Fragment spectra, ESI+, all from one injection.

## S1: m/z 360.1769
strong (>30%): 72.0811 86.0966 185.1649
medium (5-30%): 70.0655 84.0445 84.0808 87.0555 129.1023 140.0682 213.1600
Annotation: Tentative composition C15H26N3O7+. Estimated probability 0.50. Retention time: 41 s.
Fragment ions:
70.0655 C4H8N+
72.0811 C4H10N+
84.0445 C4H6NO+
84.0808 C5H10N+
86.0966 C5H12N+
87.0555 C3H7N2O+
129.1023 C6H13N2O+
185.1649 C10H21N2O+
213.1600 C11H21N2O2+

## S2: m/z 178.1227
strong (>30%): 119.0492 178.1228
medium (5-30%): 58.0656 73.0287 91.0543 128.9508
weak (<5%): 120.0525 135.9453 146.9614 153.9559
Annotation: [M]+ of C11H16NO, probably trimethyl(phenacyl)azanium, C[N+](C)(C)CC(=O)c1ccccc1. Estimated probability 0.76. Retention time: 41 s.
Candidates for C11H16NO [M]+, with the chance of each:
trimethyl(phenacyl)azanium, C[N+](C)(C)CC(=O)c1ccccc1 (76%)
not listed (24%)
Fragment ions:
58.0656 C3H8N+ dimethyliminium
91.0543 C7H7+
119.0492 C8H7O+ from *CC(=O)c1ccccc1
178.1228 precursor

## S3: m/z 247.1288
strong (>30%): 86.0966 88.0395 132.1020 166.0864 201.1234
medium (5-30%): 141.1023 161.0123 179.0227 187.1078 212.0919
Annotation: Ion C10H19N2O5+, likely [M+H]+ of C10H18N2O5; structure open. Likely class: Carboxylic acids and derivatives. Estimated probability 0.95. Retention time: 42 s.
Candidates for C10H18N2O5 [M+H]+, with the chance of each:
Asp-Ile, CCC(C)C(NC(=O)C(N)CC(=O)O)C(=O)O (23%)
aspartylleucine, CC(C)CC(NC(=O)C(N)CC(=O)O)C(=O)O (15%)
not listed (62%)
Fragment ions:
86.0966 C5H12N+
88.0395 C3H6NO2+
132.1020 C6H14NO2+
141.1023 C7H13N2O+
166.0864 C9H12NO2+
187.1078 C8H15N2O3+
201.1234 C9H17N2O3+
212.0919 C10H14NO4+

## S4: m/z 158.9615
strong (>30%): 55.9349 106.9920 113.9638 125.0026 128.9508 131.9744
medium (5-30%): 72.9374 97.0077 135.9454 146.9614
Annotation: Likely inorganic or metal-containing ion. Estimated probability 0.80. Retention time: 42 s.

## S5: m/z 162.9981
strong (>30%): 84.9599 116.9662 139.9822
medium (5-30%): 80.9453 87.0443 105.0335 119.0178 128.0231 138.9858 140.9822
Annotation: Likely inorganic or metal-containing ion. A better scan would help confirm this. Estimated probability 0.78. Retention time: 43 s.

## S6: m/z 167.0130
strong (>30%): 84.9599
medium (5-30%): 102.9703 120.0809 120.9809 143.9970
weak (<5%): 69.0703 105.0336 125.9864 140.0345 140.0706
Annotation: Probably not a sample metabolite as such: calcium adduct ion, CaC5H7N2O2+. Estimated probability 0.86. Retention time: 44 s.

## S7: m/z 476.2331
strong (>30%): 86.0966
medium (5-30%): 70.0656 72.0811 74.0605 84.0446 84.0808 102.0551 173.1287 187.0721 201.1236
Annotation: Tentative composition C19H34N5O9+. A better scan would help confirm this. Estimated probability 0.64. Retention time: 44 s.
Fragment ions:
70.0656 C4H8N+
72.0811 C4H10N+
74.0605 C3H8NO+
84.0446 C4H6NO+
84.0808 C5H10N+
86.0966 C5H12N+
102.0551 C4H8NO2+
173.1287 C8H17N2O2+
187.0721 C7H11N2O4+
201.1236 C9H17N2O3+

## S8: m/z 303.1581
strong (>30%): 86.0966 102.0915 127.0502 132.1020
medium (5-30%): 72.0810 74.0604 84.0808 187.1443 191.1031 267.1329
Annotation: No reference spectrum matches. No confident formula. Fragments with one fitting formula: 127.0502 C5H7N2O2+, 86.0966 C5H12N+, 84.0808 C5H10N+, 74.0604 C3H8NO+, 72.0810 C4H10N+. Retention time: 45 s.

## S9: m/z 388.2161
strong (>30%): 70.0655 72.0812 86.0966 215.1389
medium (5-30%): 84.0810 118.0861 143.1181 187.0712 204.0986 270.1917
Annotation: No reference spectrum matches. No confident formula. Fragments with one fitting formula: 118.0861 C5H12NO2+, 86.0966 C5H12N+, 84.0810 C5H10N+, 72.0812 C4H10N+, 70.0655 C4H8N+. Retention time: 46 s.

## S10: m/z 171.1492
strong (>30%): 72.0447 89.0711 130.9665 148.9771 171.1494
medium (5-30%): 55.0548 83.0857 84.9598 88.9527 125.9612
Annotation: Tentative composition C9H19N2O+. Much of the strong signal is not assigned to this ion. Retention time: 47 s.

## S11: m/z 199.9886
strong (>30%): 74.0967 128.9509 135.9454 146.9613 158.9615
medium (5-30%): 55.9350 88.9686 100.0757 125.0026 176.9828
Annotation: Likely inorganic or metal-containing ion. Estimated probability 0.80. Retention time: 48 s.

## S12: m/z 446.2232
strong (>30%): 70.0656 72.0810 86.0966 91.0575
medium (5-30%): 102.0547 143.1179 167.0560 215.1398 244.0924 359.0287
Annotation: Tentative composition C18H32N5O8+. This ion alone may not settle the call. Estimated probability 0.59. Retention time: 50 s.
Fragment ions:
70.0656 C4H8N+
72.0810 C4H10N+
86.0966 C5H12N+
102.0547 C4H8NO2+
143.1179 C7H15N2O+
215.1398 C10H19N2O3+
244.0924 C9H14N3O5+

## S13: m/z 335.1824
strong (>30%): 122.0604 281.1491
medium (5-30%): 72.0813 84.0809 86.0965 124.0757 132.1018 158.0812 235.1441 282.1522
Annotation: Ion C14H27N2O7+, likely [M+H]+ of C14H26N2O7; structure open. Estimated probability 0.71. Retention time: 50 s.
Fragment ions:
72.0813 C4H10N+
84.0809 C5H10N+
86.0965 C5H12N+
122.0604 C7H8NO+
124.0757 C7H10NO+
132.1018 C6H14NO2+
158.0812 C7H12NO3+
235.1441 C13H19N2O2+
281.1491 C14H21N2O4+

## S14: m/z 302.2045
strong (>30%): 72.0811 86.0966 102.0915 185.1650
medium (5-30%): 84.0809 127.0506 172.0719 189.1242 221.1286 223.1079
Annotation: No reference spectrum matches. No confident formula. Fragments with one fitting formula: 86.0966 C5H12N+, 84.0809 C5H10N+, 72.0811 C4H10N+. Retention time: 50 s.

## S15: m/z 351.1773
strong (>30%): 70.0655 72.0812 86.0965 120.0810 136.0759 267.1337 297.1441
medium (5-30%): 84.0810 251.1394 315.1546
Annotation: Ion C14H27N2O8+, likely [M+H]+ of C14H26N2O8; structure open. Likely class: Carboxylic acids and derivatives. Estimated probability 0.83. Retention time: 51 s.
Candidates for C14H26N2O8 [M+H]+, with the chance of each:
CC(C)CC(NC(=O)CNCC(=O)C(O)C(O)C(O)CO)C(=O)O (in silico) (10%)
CCC(C)C(NC(=O)CNCC(=O)C(O)C(O)C(O)CO)C(=O)O (in silico) (3%)
not listed (87%)
Fragment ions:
70.0655 C4H8N+
72.0812 C4H10N+
84.0810 C5H10N+
86.0965 C5H12N+
120.0810 C8H10N+
136.0759 C8H10NO+
251.1394 C13H19N2O3+
267.1337 C13H19N2O4+
297.1441 C14H21N2O5+
315.1546 C14H23N2O6+

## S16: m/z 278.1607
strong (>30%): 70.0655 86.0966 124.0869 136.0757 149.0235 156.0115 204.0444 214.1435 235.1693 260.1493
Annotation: Ion C12H24NO6+, likely [M+H]+ of C12H23NO6; structure open. Estimated probability 0.74. Retention time: 52 s.
Fragment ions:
70.0655 C4H8N+
86.0966 C5H12N+
136.0757 C8H10NO+
149.0235 C8H5O3+
214.1435 C11H20NO3+
260.1493 C12H22NO5+

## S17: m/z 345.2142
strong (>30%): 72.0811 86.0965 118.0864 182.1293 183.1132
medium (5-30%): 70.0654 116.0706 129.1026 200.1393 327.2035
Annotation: Tentatively Gln-Val-Val, CC(C)C(NC(=O)C(NC(=O)C(N)CCC(N)=O)C(C)C)C(=O)O or a related isomer (C15H28N4O5, [M+H]+). Estimated probability 0.51. Retention time: 53 s.
Candidates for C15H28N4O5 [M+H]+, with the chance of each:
Gln-Val-Val, CC(C)C(NC(=O)C(NC(=O)C(N)CCC(N)=O)C(C)C)C(=O)O (39%)
not listed (61%)
Fragment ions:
70.0654 C4H8N+
72.0811 C4H10N+
86.0965 C5H12N+
116.0706 C5H10NO2+
118.0864 C5H12NO2+
129.1026 C6H13N2O+
182.1293 C9H16N3O+
183.1132 C9H15N2O2+
200.1393 C9H18N3O2+
327.2035 C15H27N4O4+

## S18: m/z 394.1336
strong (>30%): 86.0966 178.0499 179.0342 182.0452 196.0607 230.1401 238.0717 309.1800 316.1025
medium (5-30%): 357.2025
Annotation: Ion C15H24NO11+, likely [M+H]+ of C15H23NO11; structure open. Estimated probability 0.98. Retention time: 53 s.
Candidates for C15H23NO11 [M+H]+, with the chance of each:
CC(=O)NC1C(O)CC(O)(C(=O)O)OC1C(OC(C)=O)C(O)COC(C)=O (23%)
CC(=O)NC1C(O)CC(O)(C(=O)O)OC1C(O)C(COC(C)=O)OC(C)=O (6%)
CC(=O)OCC(O)C(O)C1OC(O)(C(=O)O)C(C(C)=O)C(OC(C)=O)C1N (4%)
CC(=O)NC(C(O)CC(=O)C(=O)O)C(O)C(O)C(COC(C)=O)OC(C)=O (4%)
CC(=O)NC(C(O)CC(=O)C(=O)O)C(O)C(OC(C)=O)C(O)COC(C)=O (4%)
not listed (59%)
Fragment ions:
86.0966 C5H12N+
178.0499 C9H8NO3+
179.0342 C9H7O4+
182.0452 C8H8NO4+
196.0607 C9H10NO4+
230.1401 C11H20NO4+
316.1025 C13H18NO8+

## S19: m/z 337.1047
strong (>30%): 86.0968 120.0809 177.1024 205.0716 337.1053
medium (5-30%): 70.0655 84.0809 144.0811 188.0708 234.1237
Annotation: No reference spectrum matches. No confident formula. Fragments with one fitting formula: 144.0811 C10H10N+, 120.0809 C8H10N+, 86.0968 C5H12N+, 84.0809 C5H10N+, 70.0655 C4H8N+. Retention time: 53 s.

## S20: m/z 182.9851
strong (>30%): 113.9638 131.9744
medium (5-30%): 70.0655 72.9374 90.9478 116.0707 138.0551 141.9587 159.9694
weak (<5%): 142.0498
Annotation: Likely inorganic or metal-containing ion. Estimated probability 0.80. Retention time: 54 s.

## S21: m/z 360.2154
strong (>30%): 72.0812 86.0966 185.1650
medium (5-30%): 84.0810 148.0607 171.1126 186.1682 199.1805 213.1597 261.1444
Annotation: Tentatively Leu-Val-Glu, CC(C)CC(N)C(=O)NC(C(=O)NC(CCC(=O)O)C(=O)O)C(C)C or a related isomer (C16H29N3O6, [M+H]+). Likely class: Polypeptides. Estimated probability 0.51. Retention time: 54 s.
Candidates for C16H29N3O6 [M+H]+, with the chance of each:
Leu-Val-Glu, CC(C)CC(N)C(=O)NC(C(=O)NC(CCC(=O)O)C(=O)O)C(C)C (8%)
Val-Leu-Glu, CC(C)CC(NC(=O)C(N)C(C)C)C(=O)NC(CCC(=O)O)C(=O)O (6%)
not listed (86%)
Fragment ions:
72.0812 C4H10N+
84.0810 C5H10N+
86.0966 C5H12N+
148.0607 C5H10NO4+
171.1126 C8H15N2O2+
185.1650 C10H21N2O+
199.1805 C11H23N2O+
213.1597 C11H21N2O2+
261.1444 C11H21N2O5+

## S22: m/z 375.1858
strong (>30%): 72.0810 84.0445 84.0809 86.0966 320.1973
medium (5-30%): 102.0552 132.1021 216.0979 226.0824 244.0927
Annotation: Ion C15H27N4O7+, likely [M+H]+ of C15H26N4O7; structure open. Estimated probability 0.89. Retention time: 55 s.
Fragment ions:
72.0810 C4H10N+
84.0445 C4H6NO+
84.0809 C5H10N+
86.0966 C5H12N+
102.0552 C4H8NO2+
132.1021 C6H14NO2+
216.0979 C8H14N3O4+
226.0824 C9H12N3O4+
244.0927 C9H14N3O5+

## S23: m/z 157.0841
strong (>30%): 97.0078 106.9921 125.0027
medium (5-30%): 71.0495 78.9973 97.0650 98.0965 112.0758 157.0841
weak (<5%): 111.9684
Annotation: Tentative composition C6H14NaO3+. Much of the strong signal is not assigned to this ion. Retention time: 56 s.

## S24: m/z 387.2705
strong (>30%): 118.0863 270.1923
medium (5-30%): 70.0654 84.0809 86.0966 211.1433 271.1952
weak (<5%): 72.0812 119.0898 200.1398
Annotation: Ion C17H35N6O4+, likely [M+H]+ of C17H34N6O4; structure open. Estimated probability 0.85. Retention time: 56 s.
Fragment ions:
70.0654 C4H8N+
84.0809 C5H10N+
86.0966 C5H12N+
118.0863 C5H12NO2+
270.1923 C12H24N5O2+

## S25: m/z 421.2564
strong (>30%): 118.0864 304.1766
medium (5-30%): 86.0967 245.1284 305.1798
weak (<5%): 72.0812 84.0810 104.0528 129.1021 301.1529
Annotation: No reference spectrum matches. No confident formula. Fragments with one fitting formula: 118.0864 C5H12NO2+, 86.0967 C5H12N+. Retention time: 57 s.

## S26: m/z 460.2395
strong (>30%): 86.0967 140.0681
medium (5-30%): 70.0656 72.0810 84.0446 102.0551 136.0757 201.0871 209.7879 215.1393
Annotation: Composition C19H34N5O8+; not identified further. A better scan would help confirm this. Estimated probability 0.90. Retention time: 60 s.
Fragment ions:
70.0656 C4H8N+
72.0810 C4H10N+
84.0446 C4H6NO+
86.0967 C5H12N+
102.0551 C4H8NO2+
136.0757 C8H10NO+
201.0871 C8H13N2O4+
215.1393 C10H19N2O3+

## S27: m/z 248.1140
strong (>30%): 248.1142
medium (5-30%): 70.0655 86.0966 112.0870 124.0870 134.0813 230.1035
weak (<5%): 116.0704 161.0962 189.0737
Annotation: Tentative composition C11H14N5O2+. A better scan would help confirm this. Estimated probability 0.73. Retention time: 60 s.
Fragment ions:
70.0655 C4H8N+
112.0870 C5H10N3+
116.0704 C5H10NO2+
124.0870 C6H10N3+
230.1035 C11H12N5O+
248.1142 precursor

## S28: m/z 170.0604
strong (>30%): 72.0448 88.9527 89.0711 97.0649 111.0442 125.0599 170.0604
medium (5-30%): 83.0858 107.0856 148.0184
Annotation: Tentative composition C11H8NO+. Possibly formed in the source. Much of the strong signal is not assigned to this ion. Retention time: 60 s.

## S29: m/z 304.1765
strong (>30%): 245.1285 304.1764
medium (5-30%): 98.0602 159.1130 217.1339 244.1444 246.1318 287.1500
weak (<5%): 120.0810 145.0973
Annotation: [M+H]+ of C15H21N5O2; probably N=C(N)NCCCC1NC(=O)C(Cc2ccccc2)NC1=O or a near isomer. Estimated probability 0.76. Retention time: 61 s.
Candidates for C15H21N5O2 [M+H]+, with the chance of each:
N=C(N)NCCCC1NC(=O)C(Cc2ccccc2)NC1=O (76%)
not listed (24%)
Fragment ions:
98.0602 C5H8NO+
120.0810 C8H10N+
145.0973 C6H13N2O2+
159.1130 C7H15N2O2+
217.1339 C13H17N2O+
244.1444 C14H18N3O+
245.1285 C14H17N2O2+
287.1500 C15H19N4O2+
304.1764 precursor

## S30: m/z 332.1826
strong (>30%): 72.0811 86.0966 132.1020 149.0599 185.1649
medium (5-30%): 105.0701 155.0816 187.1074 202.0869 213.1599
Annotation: Ion C14H26N3O6+, likely [M+H]+ of C14H25N3O6; structure open. A better scan would help confirm this. Estimated probability 0.92. Retention time: 63 s.
Fragment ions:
72.0811 C4H10N+
86.0966 C5H12N+
105.0701 C8H9+
132.1020 C6H14NO2+
149.0599 C9H9O2+
155.0816 C7H11N2O2+
185.1649 C10H21N2O+
187.1074 C8H15N2O3+
202.0869 C12H12NO2+
213.1599 C11H21N2O2+

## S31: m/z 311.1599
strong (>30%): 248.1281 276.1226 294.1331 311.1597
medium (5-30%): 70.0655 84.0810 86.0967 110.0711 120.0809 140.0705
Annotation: Tentative composition C15H23N2O5+. A better scan would help confirm this. Estimated probability 0.86. Retention time: 64 s.
Fragment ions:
70.0655 C4H8N+
84.0810 C5H10N+
86.0967 C5H12N+
120.0809 C8H10N+
140.0705 C7H10NO2+
248.1281 C14H18NO3+
276.1226 C15H18NO4+
294.1331 C15H20NO5+
311.1597 precursor

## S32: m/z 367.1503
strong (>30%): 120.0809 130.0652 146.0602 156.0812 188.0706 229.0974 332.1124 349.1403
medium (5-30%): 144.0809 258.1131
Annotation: [M+H]+ of C17H22N2O7; probably 1-beta-D-Glucopyranosyl-L-tryptophan, NC(Cc1cn(C2OC(CO)C(O)C(O)C2O)c2ccccc12)C(=O)O or a near isomer. Estimated probability 0.84. Retention time: 64 s.
Candidates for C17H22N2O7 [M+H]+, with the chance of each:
Tryptophan 2-C-mannoside, NC(Cc1c(C2OC(CO)C(O)C(O)C2O)[nH]c2ccccc12)C(=O)O (30%)
1-beta-D-Glucopyranosyl-L-tryptophan, NC(Cc1cn(C2OC(CO)C(O)C(O)C2O)c2ccccc12)C(=O)O (22%)
O=C(O)C1Cc2c([nH]c3ccccc23)C(C(O)C(O)C(O)C(O)CO)N1 (3%)
not listed (45%)
Fragment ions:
120.0809 C8H10N+
130.0652 C9H8N+
144.0809 C10H10N+
146.0602 C9H8NO+
156.0812 C11H10N+
188.0706 C11H10NO2+
229.0974 C13H13N2O2+
258.1131 C15H16NO3+
332.1124 C17H18NO6+
349.1403 C17H21N2O6+

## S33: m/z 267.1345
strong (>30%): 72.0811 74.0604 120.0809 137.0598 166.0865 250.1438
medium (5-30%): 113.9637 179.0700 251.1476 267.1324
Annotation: [M+H]+ of C13H18N2O4; probably H-Thr-Phe-OH, CC(O)C(N)C(=O)NC(Cc1ccccc1)C(=O)O or a near isomer. Likely class: Carboxylic acids and derivatives. Estimated probability 0.80. Retention time: 65 s.
Candidates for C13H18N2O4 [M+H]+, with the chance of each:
H-Thr-Phe-OH, CC(O)C(N)C(=O)NC(Cc1ccccc1)C(=O)O (80%)
not listed (20%)
Fragment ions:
72.0811 C4H10N+
74.0604 C3H8NO+
120.0809 C8H10N+
137.0598 C8H9O2+
166.0865 C9H12NO2+
179.0700 C10H11O3+
267.1324 precursor

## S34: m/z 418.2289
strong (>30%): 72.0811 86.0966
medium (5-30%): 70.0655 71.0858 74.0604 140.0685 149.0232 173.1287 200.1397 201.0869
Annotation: Tentative composition C17H32N5O7+. A better scan would help confirm this. Estimated probability 0.67. Retention time: 66 s.
Fragment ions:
70.0655 C4H8N+
71.0858 C5H11+
72.0811 C4H10N+
74.0604 C3H8NO+
86.0966 C5H12N+
140.0685 C5H8N4O+•
149.0232 C8H5O3+
173.1287 C8H17N2O2+
200.1397 C9H18N3O2+
201.0869 C8H13N2O4+

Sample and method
Organism: Mus musculus
Instrument: Q Exactive
Run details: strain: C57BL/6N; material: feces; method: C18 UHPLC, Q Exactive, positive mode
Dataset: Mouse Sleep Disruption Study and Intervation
Tags: Sleep Disruption
MassIVE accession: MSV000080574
